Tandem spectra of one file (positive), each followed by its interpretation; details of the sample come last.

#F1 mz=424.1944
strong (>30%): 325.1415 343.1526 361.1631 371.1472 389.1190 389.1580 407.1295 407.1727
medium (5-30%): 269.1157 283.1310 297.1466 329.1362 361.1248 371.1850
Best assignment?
Unknown. RT = 295 s

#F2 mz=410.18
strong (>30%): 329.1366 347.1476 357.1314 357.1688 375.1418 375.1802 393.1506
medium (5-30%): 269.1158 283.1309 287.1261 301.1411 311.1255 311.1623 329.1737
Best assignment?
Unknown. RT = 305 s

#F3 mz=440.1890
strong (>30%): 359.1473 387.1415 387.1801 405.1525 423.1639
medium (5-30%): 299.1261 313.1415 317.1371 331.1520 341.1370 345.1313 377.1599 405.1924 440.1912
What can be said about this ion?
No confident match or formula. RT = 295 s

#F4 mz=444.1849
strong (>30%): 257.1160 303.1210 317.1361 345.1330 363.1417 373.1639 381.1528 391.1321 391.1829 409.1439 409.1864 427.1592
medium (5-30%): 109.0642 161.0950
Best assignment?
Fragments with one fitting formula: 161.0950 C11H13O+, 109.0642 C7H9O+. RT = 297 s

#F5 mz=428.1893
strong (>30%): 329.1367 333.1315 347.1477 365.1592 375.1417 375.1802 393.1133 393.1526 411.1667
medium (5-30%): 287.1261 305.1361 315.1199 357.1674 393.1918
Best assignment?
No confident match or formula. RT = 292 s

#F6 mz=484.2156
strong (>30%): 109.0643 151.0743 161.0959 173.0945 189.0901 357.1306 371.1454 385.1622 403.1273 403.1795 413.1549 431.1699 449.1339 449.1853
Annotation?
Fragments with one fitting formula: 109.0643 C7H9O+. RT = 304 s

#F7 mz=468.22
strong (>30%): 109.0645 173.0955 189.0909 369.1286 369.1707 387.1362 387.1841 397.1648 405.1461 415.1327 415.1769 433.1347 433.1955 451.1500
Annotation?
Fragments with one fitting formula: 109.0645 C7H9O+. RT = 306 s

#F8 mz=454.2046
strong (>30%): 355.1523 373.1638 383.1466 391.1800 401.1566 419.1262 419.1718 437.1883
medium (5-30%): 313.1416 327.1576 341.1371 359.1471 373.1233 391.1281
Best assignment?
Unknown. RT = 303 s

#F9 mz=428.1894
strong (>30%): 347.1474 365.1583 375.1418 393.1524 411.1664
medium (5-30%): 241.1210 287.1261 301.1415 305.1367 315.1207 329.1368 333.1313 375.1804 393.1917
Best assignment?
Not annotated. RT = 305 s

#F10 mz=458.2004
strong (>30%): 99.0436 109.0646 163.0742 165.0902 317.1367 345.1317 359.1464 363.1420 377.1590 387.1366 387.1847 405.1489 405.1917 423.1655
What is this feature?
Fragments with one fitting formula: 109.0646 C7H9O+, 99.0436 C5H7O2+. RT = 300 s

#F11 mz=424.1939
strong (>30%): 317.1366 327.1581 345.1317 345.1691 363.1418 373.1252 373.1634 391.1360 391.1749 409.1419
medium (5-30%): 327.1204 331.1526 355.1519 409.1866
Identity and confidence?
Likely metal adduct ion. Confidence 0.71. RT = 302 s

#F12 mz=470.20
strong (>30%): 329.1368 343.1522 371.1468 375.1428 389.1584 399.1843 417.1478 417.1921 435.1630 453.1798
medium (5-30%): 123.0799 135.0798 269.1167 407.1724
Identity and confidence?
Fragments with one fitting formula: 135.0798 C9H11O+, 123.0799 C8H11O+. RT = 296 s

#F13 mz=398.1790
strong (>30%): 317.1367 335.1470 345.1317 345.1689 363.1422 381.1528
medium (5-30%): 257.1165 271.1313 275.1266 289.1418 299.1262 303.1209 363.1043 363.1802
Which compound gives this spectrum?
No confident match or formula. RT = 290 s

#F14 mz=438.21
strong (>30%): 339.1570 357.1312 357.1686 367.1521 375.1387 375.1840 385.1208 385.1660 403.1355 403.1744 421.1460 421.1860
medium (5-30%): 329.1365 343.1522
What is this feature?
Unassigned. RT = 300 s

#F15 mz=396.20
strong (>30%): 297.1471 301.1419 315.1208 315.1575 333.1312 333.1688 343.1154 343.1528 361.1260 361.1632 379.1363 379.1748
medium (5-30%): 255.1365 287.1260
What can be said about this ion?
Not annotated. RT = 307 s

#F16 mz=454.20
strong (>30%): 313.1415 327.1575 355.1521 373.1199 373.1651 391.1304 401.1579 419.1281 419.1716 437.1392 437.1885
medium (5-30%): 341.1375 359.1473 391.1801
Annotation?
Probably not a sample metabolite as such: calcium adduct ion, CaC17H38N2O7S+. Confidence 0.59. RT = 297 s

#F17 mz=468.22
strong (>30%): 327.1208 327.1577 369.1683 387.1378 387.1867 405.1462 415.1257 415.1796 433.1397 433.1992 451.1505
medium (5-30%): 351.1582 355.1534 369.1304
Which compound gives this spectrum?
Unknown. RT = 294 s

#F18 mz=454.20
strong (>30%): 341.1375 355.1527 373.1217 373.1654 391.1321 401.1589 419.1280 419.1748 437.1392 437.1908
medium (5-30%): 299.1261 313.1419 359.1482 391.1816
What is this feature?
Probably not a sample metabolite as such: calcium adduct ion, CaC17H38N2O7S+. Confidence 0.58. RT = 291 s

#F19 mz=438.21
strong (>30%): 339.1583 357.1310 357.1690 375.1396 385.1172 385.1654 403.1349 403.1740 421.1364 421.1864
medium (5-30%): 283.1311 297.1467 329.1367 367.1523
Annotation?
Not annotated. RT = 306 s

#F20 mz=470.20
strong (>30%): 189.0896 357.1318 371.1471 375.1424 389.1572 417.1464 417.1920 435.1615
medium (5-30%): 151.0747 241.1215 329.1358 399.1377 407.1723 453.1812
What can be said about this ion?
No annotation. RT = 302 s

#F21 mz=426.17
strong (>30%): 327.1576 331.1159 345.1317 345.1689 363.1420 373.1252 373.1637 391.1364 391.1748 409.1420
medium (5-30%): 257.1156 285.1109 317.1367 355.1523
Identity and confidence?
Unknown. RT = 293 s

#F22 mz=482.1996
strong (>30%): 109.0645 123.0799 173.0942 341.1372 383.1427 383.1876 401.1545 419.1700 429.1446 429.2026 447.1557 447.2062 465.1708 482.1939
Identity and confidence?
Fragments with one fitting formula: 123.0799 C8H11O+, 109.0645 C7H9O+. RT = 305 s

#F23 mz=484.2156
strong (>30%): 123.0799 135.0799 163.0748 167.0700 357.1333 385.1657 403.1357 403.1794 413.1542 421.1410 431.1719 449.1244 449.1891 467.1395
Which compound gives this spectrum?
Fragments with one fitting formula: 167.0700 C9H11O3+, 135.0799 C9H11O+, 123.0799 C8H11O+. RT = 292 s

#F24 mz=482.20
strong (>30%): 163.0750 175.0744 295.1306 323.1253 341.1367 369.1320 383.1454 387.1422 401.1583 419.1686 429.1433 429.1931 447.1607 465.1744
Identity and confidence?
Unassigned. RT = 292 s

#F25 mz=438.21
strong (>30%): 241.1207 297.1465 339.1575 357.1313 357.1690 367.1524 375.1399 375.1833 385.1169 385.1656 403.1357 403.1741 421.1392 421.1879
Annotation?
Unassigned. RT = 293 s

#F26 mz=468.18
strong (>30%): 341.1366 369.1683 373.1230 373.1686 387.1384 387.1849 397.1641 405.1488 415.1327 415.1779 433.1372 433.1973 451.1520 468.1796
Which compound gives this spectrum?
Likely metal adduct ion. Confidence 0.52. RT = 303 s

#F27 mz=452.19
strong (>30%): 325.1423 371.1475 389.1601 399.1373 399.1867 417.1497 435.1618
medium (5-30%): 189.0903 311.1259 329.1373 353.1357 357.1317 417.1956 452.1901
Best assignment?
Unknown. RT = 292 s

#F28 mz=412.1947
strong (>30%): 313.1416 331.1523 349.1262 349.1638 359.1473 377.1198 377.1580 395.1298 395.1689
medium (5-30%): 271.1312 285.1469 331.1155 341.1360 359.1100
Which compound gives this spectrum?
Not annotated. RT = 290 s

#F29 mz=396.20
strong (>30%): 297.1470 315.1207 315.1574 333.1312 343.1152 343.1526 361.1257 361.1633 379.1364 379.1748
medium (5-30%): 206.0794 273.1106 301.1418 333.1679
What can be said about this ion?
No annotation. RT = 299 s

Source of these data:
Source given for the study: environmental samples
Mass spectrometer: Q Exactive
Study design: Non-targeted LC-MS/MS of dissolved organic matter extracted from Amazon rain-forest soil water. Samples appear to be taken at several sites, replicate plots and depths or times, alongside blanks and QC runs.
Preparation in this study: Soil water solid phase extraction (PPL), eluted with methanol; reverse phase C18 LC-MS/MS, Q Exactive, positive electrospray.
Setting: Amazon rain-forest soil
Extract: solid phase extraction (PPL), methanol
Material: soil dissolved organic matter
Method: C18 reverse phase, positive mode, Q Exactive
Dataset: Soil DOM
